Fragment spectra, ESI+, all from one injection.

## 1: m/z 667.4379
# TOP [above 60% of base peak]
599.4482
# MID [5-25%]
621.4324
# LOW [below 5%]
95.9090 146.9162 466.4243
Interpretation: Losses from the precursor: CH2O2 to 621.4324. Candidate ion formulas, none certain: C32H63N2O12+, score 0.39. Observed at 370 s.

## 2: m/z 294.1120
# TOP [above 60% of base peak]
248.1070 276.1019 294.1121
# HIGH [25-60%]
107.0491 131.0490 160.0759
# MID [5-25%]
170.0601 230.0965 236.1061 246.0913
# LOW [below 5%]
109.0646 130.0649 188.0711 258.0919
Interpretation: Losses from the precursor: H2O to 276.1019, CH2O2 to 248.1070, CH2O2 + H2O to 230.0965. Likely formula C18H15NO3 ([M+H]+, ion C18H16NO3+). Observed at 182 s.

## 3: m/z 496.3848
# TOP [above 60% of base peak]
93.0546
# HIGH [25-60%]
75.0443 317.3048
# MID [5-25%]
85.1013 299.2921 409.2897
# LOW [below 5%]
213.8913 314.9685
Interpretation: Small ions: 93.0546 C3H9O3+, 85.1013 C6H13+, 75.0443 C3H7O2+. Candidate ion formulas, none certain: C25H54NO8+, score 0.56. The first would be C25H50O8 as [M+NH4]+. Observed at 333 s.

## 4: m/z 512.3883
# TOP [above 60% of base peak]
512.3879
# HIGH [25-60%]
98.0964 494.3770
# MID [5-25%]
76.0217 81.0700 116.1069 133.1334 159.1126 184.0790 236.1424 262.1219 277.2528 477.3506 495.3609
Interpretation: Losses from the precursor: NH3 to 495.3609, H2O to 494.3770, H2O + NH3 to 477.3506. Small ions: 159.1126 C7H15N2O2+, 133.1334 C6H17N2O+, 116.1069 C6H14NO+, 98.0964 C6H12N+, 81.0700 C6H9+. Candidate ion formulas, none certain: C28H54N3O3S+, score 0.84. The first would be C28H53N3O3S as [M+H]+. Observed at 280 s.

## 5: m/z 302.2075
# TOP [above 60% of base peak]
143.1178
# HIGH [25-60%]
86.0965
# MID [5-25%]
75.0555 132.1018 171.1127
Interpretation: Fragment formulas: 143.1178 C7H15N2O+, 86.0965 C5H12N+. [M+H]+ of C14H27N3O4; a weak lead is Gly-Leu-Ile, CCC(C)C(NC(=O)C(CC(C)C)NC(=O)CN)C(=O)O or something close to it. Observed at 148 s.
Candidates for C14H27N3O4 [M+H]+, with the chance of each: 0.17 Gly-Ile-Ile, CCC(C)C(NC(=O)C(NC(=O)CN)C(C)CC)C(=O)O; 0.05 Gly-Leu-Ile, CCC(C)C(NC(=O)C(CC(C)C)NC(=O)CN)C(=O)O; 0.04 Gly-Ile-Leu, CCC(C)C(NC(=O)CN)C(=O)NC(CC(C)C)C(=O)O; 0.74 not listed

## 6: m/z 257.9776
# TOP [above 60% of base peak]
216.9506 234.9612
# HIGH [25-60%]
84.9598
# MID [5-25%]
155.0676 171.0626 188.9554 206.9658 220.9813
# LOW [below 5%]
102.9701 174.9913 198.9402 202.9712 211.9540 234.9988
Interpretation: Likely inorganic or metal-containing ion. Observed at 22 s.

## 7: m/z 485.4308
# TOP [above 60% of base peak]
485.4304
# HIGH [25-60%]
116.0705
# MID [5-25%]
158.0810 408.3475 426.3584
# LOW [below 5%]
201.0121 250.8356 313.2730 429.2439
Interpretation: Losses from the precursor: C3H9N to 426.3584. Small ions: 158.0810 C7H12NO3+, 116.0705 C5H10NO2+. Candidate ion formulas, none certain: C28H57N2O4+, score 0.88. Observed at 326 s.

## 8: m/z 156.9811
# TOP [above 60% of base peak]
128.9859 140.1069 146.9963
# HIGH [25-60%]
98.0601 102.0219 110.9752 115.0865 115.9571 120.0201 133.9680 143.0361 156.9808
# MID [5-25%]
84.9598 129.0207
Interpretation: Losses from the precursor: CO to 128.9859, CH2O2 to 110.9752. Observed at 22 s.

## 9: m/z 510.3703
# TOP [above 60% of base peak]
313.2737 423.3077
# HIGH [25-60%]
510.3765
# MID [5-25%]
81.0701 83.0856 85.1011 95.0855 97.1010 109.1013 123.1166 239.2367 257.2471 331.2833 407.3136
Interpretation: Small ions: 123.1166 C9H15+, 109.1013 C8H13+, 95.0855 C7H11+, 83.0856 C6H11+, 81.0701 C6H9+. Observed at 323 s.

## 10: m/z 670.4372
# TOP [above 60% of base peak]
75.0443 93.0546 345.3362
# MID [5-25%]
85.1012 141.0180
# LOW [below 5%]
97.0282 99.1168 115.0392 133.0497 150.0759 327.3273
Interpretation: Small ions: 93.0546 C3H9O3+, 85.1012 C6H13+, 75.0443 C3H7O2+. Candidate ion formulas, none certain: C32H64NO13+, score 0.71. The first would be C32H60O13 as [M+NH4]+. Observed at 364 s.

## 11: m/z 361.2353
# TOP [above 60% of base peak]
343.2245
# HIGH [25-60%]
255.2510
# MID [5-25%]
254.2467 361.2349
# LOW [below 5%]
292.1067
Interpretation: Losses from the precursor: H2O to 343.2245. Best ion formula, uncertain: C20H34NaO4+. Observed at 306 s.

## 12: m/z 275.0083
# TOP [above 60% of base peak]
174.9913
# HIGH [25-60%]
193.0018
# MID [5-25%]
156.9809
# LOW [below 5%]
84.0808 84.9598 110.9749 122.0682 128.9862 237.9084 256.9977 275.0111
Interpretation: Likely metal adduct ion. Observed at 24 s.

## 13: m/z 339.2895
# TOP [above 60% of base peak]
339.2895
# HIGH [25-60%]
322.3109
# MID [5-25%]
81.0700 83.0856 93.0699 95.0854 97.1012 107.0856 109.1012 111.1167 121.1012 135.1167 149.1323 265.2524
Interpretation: Main product ions: 121.1012 C9H13+, 109.1012 C8H13+, 97.1012 C7H13+, 95.0854 C7H11+, 83.0856 C6H11+, 81.0700 C6H9+. The ion is C21H39O3+. Class: Glycerolipids. Observed at 300 s.

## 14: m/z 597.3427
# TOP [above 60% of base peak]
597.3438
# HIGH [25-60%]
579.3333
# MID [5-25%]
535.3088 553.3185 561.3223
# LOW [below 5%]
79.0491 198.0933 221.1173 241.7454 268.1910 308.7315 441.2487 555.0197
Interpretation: Losses from the precursor: H2O to 579.3333, 2 H2O to 561.3223. Candidate ion formulas, none certain: C36H45N4O4+, score 0.26. Observed at 284 s.

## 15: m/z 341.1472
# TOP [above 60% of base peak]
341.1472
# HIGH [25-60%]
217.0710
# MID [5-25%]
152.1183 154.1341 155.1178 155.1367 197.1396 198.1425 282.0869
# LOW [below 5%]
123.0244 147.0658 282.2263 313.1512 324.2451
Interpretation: Best ion formula, uncertain: C17H22N2NaO4+. Observed at 188 s.

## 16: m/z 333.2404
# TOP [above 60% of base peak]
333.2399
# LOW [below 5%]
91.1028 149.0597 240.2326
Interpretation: Best ion formula, uncertain: C19H34NaO3+. Another ion of the same compound would help confirm this. Observed at 303 s.

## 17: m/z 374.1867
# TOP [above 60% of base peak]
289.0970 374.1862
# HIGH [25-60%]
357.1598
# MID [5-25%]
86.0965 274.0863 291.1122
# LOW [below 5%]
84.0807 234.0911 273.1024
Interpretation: Losses from the precursor: NH3 to 357.1598. Candidate ion formulas, none certain: C23H24N3O2+, score 0.89. The first would be C23H23N3O2 as [M+H]+. Assuming C23H24N3O2+: peaks explained: 357.1598 C23H21N2O2+, 289.0970 C18H13N2O2+. Observed at 153 s.

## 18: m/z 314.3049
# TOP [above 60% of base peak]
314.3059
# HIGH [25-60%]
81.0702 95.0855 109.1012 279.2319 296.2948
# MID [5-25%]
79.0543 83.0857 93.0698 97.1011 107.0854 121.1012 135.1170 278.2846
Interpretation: Losses from the precursor: H2O to 296.2948, 2 H2O to 278.2846. Likely formula C19H39NO2 ([M+H]+, ion C19H40NO2+). Observed at 282 s.

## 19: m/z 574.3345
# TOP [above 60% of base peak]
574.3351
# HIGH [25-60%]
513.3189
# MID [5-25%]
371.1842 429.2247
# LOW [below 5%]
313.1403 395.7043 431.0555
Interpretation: Candidate ion formulas, none certain: C30H49NNaO8+, score 0.36. Observed at 358 s.

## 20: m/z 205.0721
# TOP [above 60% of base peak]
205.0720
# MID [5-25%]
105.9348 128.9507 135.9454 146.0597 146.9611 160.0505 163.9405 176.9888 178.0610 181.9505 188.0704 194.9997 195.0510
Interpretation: Losses from the precursor: HCN to 178.0610, CH3NO to 160.0505. Observed at 60 s.

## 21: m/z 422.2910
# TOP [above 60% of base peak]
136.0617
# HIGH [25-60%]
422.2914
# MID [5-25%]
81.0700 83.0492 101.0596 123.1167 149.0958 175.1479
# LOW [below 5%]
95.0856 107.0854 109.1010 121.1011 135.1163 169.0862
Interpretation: Small ions: 149.0958 C10H13O+, 136.0617 C5H6N5+, 123.1167 C9H15+, 101.0596 C5H9O2+, 83.0492 C5H7O+. Commonly read as 136.0617 (protonated adenine), though other structures fit. Observed at 233 s.

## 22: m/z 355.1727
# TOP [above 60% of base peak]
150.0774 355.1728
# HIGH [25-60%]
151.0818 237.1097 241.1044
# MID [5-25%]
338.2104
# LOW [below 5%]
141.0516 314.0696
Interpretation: The ion is C16H28NaO7+. A better scan would help confirm this. Observed at 244 s.

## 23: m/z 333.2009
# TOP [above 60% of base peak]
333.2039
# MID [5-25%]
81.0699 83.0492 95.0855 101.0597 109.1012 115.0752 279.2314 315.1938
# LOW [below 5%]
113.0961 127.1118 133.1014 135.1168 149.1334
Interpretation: Small ions: 115.0752 C6H11O2+, 109.1012 C8H13+, 101.0597 C5H9O2+, 83.0492 C5H7O+, 81.0699 C6H9+. Observed at 245 s.

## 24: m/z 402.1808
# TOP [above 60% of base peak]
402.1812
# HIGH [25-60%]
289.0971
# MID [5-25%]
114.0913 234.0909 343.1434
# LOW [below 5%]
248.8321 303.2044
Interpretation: Small ions: 114.0913 C6H12NO+. Candidate ion formulas, none certain: C24H24N3O3+, score 0.86. The first would be C24H23N3O3 as [M+H]+. Observed at 177 s.

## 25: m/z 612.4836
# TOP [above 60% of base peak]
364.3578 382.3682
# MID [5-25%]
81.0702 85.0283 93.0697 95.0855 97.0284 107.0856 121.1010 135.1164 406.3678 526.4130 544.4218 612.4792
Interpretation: Losses from the precursor: C5H8 to 544.4218. Assigned ions: 544.4218 C30H58NO7+, 382.3682 C24H48NO2+, 364.3578 C24H46NO+. Tentatively the lipid HexCer 29:1;O2 (C35H67NO8, [M+H-H2O]+). Observed at 362 s.

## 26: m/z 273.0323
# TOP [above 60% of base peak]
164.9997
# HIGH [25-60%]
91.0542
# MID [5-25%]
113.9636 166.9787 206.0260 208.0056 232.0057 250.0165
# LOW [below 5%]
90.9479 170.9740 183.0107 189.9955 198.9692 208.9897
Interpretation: Likely iron adduct ion: FeC12H13N2O2+. Observed at 168 s.

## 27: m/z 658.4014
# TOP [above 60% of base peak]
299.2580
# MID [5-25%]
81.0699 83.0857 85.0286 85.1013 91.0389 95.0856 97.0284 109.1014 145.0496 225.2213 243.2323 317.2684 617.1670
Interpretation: Fragment formulas: 317.2684 C18H37O4+, 299.2580 C18H35O3+, 225.2213 C15H29O+, 109.1014 C8H13+, 95.0856 C7H11+, 85.0286 C4H5O2+. Best ion formula, uncertain: C30H60NO14+. Observed at 270 s.

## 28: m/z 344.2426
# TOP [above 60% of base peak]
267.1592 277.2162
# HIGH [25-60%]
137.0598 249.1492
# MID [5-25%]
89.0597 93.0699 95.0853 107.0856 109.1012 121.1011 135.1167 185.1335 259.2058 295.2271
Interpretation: Likely formula C18H30O5 ([M+NH4]+, ion C18H34NO5+). Observed at 249 s.

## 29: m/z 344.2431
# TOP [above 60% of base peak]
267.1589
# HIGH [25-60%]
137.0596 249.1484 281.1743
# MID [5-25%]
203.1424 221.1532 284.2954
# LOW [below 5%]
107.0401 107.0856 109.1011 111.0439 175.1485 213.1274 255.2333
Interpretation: Main product ions: 281.1743 C16H25O4+, 267.1589 C15H23O4+, 249.1484 C15H21O3+, 213.1274 C15H17O+, 175.1485 C13H19+, 137.0596 C8H9O2+. Likely formula C18H30O5 ([M+NH4]+, ion C18H34NO5+). Observed at 291 s.

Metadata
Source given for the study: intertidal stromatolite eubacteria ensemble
Mass spectrometer: Q Exactive
Preparation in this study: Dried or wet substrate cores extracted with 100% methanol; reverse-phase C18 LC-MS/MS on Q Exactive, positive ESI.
Extract: methanol (100%)
Setting: Lower of pool
Time: day 2
Core depth: bottom
Material: stromatolite substrate core
Method: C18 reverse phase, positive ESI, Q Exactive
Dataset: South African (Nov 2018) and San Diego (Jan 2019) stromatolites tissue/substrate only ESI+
